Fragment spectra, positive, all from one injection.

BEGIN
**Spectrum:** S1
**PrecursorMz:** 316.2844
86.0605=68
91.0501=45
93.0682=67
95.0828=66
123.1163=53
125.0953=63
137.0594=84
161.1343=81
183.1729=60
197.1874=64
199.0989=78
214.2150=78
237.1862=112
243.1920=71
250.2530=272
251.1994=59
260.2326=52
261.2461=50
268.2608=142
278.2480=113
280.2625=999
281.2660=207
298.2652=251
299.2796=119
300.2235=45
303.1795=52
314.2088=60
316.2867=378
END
C18H38NO3+; most likely C18H37NO3 as [M+H]+. No structure assigned. A better scan would help confirm this. (p = 0.74). Retention 288 s.
Fragment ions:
86.0605: C4H8NO+
123.1163: C9H15+ (C9H23NO3 lost)
125.0953: C8H13O+ (C10H25NO2 lost)
183.1729: C12H23O+ (C6H15NO2 lost)
214.2150: C13H28NO+ (C5H10O2 lost)
250.2530: C17H32N+ (CH6O3 lost)
280.2625: C18H34NO+ (2 H2O lost)
316.2867: C18H38NO3+ precursor

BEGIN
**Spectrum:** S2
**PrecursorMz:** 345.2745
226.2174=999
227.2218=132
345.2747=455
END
C18H37N2O4+; most likely C18H36N2O4 as [M+H]+. No structure assigned. (p = 0.84). Retention 273 s.
Fragment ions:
226.2174: C14H28NO+ (C4H9NO3 lost)
345.2747: C18H37N2O4+ precursor
Chance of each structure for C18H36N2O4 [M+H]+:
CCCCCCCCCCCC(=O)NCCN(CCO)CC(=O)O 0.49
CCCCCCCCCCCC(=O)N(CCO)CCNCC(=O)O 0.04
other 0.47

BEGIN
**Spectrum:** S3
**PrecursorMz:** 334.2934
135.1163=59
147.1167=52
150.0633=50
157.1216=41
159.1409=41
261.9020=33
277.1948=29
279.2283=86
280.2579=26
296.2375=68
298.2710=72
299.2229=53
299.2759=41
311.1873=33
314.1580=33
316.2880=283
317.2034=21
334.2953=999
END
Ion formula probably C18H40NO4+. A better scan would help confirm this. Retention 290 s.

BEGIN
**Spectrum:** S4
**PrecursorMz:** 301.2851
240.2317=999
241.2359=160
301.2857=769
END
[M+H]+ of C17H36N2O2; probably lauramidopropyl dimethylamine oxide, CCCCCCCCCCCC(=O)NCCC[N+](C)(C)[O-] or a near isomer. (p = 0.76). Retention 287 s.
Fragment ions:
240.2317: C15H30NO+ (C2H7NO lost)
301.2857: C17H37N2O2+ precursor
Chance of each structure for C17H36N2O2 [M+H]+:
lauramidopropyl dimethylamine oxide, CCCCCCCCCCCC(=O)NCCC[N+](C)(C)[O-] 0.76
other 0.24

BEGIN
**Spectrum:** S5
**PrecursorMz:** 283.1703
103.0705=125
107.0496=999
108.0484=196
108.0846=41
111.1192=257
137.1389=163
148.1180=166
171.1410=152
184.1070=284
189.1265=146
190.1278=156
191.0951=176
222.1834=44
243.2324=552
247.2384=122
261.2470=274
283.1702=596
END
Ion formula probably C19H23O2+. A better scan would help confirm this. Some main peaks are unassigned, so the spectrum may be mixed. Retention 261 s.

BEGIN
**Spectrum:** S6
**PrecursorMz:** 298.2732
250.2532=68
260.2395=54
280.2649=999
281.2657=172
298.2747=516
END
A weak lead: SPB 18:2;O2, C18H35NO2, [M+H]+. (p = 0.61). Retention 291 s.
Fragment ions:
250.2532: C17H32N+ (CH4O2 lost)
280.2649: C18H34NO+ (H2O lost)
298.2747: C18H36NO2+ precursor

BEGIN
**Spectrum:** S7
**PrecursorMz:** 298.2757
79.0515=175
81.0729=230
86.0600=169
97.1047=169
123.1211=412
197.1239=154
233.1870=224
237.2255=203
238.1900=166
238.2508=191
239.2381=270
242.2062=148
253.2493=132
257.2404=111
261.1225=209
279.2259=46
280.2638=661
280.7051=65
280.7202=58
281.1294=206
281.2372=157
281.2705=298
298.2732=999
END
The ion is C18H36NO2+. A better scan would help confirm this. Retention 290 s.

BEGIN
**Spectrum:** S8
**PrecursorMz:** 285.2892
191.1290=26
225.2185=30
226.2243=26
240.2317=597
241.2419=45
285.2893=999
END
C17H37N2O+; most likely C17H36N2O as [M+H]+. No structure assigned. (p = 0.75). Retention 281 s.
Fragment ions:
240.2317: C15H30NO+ (C2H7N lost)
285.2893: C17H37N2O+ precursor
Chance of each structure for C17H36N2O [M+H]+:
N-[3-(Dimethylamino)propyl]dodecanamide, CCCCCCCCCCCC(=O)NCCCN(C)C 0.39
N-[2-(dimethylamino)ethyl]tridecanamide, CCCCCCCCCCCCC(=O)NCCN(C)C 0.13
N-[3-(ethylamino)propyl]dodecanamide, CCCCCCCCCCCC(=O)NCCCNCC 0.04
other 0.44

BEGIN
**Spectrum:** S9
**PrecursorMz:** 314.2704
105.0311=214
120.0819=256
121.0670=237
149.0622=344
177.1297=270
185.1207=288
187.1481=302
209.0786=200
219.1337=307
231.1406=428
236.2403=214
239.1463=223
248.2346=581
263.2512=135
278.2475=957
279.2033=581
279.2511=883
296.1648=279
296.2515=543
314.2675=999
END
The ion is C18H36NO3+. A better scan would help confirm this. Some main peaks are unassigned, so the spectrum may be mixed. Retention 276 s.

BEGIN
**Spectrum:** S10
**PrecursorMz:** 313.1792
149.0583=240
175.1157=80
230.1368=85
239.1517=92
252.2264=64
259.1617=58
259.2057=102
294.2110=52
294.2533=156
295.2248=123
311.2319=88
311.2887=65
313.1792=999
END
Ion formula probably C20H25O3+. Retention 286 s.

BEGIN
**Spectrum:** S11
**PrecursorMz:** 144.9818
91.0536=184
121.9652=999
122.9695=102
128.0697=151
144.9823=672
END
Ion formula probably C2H7ClO3P+. Some main peaks are unassigned, so the spectrum may be mixed. Retention 262 s.

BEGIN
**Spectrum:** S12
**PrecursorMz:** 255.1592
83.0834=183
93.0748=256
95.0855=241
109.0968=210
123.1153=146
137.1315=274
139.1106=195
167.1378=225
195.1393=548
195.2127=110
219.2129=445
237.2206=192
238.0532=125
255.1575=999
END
Ion formula probably C14H23O4+. A better scan would help confirm this. Retention 272 s.

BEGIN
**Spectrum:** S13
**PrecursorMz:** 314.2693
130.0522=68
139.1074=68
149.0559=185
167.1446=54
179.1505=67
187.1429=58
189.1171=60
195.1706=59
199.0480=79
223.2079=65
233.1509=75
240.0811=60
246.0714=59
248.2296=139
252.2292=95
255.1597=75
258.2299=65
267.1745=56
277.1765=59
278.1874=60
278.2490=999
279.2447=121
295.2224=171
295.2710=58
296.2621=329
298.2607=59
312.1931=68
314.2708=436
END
Ion formula probably C18H36NO3+. (p = 0.90). Retention 271 s.
Fragment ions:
278.2490: C18H32NO+ (2 H2O lost)
314.2708: C18H36NO3+ precursor

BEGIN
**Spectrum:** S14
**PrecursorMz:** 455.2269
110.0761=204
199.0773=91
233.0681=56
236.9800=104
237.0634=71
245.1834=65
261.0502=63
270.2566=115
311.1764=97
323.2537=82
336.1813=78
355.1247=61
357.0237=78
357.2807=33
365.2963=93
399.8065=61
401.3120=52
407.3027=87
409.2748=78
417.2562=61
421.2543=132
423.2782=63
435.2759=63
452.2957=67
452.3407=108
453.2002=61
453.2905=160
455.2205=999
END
Ion formula probably C21H36NaO9+. This ion alone may not settle the call. Retention 262 s.

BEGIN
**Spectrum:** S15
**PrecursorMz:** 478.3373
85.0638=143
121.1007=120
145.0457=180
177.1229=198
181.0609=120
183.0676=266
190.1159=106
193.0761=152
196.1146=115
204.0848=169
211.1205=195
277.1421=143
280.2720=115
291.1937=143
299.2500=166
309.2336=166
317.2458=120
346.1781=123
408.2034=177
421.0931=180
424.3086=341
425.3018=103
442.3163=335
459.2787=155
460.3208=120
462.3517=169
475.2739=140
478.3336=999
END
Ion formula probably C24H48NO8+. Retention 284 s.

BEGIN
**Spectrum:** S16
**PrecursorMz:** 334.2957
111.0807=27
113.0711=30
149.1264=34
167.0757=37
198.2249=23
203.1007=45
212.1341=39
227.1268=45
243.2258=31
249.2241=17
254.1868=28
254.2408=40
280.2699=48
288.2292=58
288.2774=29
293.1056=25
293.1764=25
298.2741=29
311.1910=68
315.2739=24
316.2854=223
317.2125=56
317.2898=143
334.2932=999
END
Ion formula probably C18H40NO4+. A better scan would help confirm this. Retention 293 s.

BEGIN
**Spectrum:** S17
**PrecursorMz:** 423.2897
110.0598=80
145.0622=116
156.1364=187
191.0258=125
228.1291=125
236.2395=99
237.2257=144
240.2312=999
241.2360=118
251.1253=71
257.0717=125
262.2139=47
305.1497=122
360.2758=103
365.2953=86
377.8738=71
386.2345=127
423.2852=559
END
[M+H]+ of C20H42N2O5S; probably CCCCCCCCCCCC(=O)NCCC[N+](C)(C)CC(O)CS(=O)(=O)[O-] or a near isomer. (p = 0.71). Retention 277 s.
Fragment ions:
110.0598: C6H8NO+
240.2312: C15H30NO+ (C5H13NO4S lost)
360.2758: C19H38NO5+ (CH5NS lost)
423.2852: C20H43N2O5S+ precursor
Chance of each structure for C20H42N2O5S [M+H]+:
CCCCCCCCCCCC(=O)NCCC[N+](C)(C)CC(O)CS(=O)(=O)[O-] 0.71
other 0.29

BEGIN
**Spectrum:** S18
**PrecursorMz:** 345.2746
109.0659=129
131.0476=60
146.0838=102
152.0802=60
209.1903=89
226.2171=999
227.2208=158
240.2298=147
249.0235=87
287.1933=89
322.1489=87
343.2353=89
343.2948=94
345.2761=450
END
C18H37N2O4+; most likely C18H36N2O4 as [M+H]+. No structure assigned. (p = 0.79). Retention 274 s.
Fragment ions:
109.0659: C7H9O+
209.1903: C14H25O+ (C4H12N2O3 lost)
226.2171: C14H28NO+ (C4H9NO3 lost)
240.2298: C15H30NO+ (C3H7NO3 lost)
345.2761: C18H37N2O4+ precursor
Chance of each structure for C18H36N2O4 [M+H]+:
CCCCCCCCCCCC(=O)NCCN(CCO)CC(=O)O 0.49
CCCCCCCCCCCC(=O)N(CCO)CCNCC(=O)O 0.04
other 0.47

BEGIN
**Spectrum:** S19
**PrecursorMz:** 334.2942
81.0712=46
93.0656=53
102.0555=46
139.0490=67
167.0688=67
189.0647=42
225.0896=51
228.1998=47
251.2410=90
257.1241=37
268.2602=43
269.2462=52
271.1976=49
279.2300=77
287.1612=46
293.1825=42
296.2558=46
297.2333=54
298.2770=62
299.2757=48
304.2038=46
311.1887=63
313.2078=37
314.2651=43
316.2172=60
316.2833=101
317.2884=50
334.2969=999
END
Ion formula probably C18H40NO4+. A better scan would help confirm this. Retention 288 s.

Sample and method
Source: Homo sapiens
Instrument: maXis
Preparation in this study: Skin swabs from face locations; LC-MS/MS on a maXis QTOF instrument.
Material: facial skin swab
Time: day 14, 4 hours after use
Treatment: Colgate facial cleanser
Dataset: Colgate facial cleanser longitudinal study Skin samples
Keywords: Facial cleanser, skin, temporal
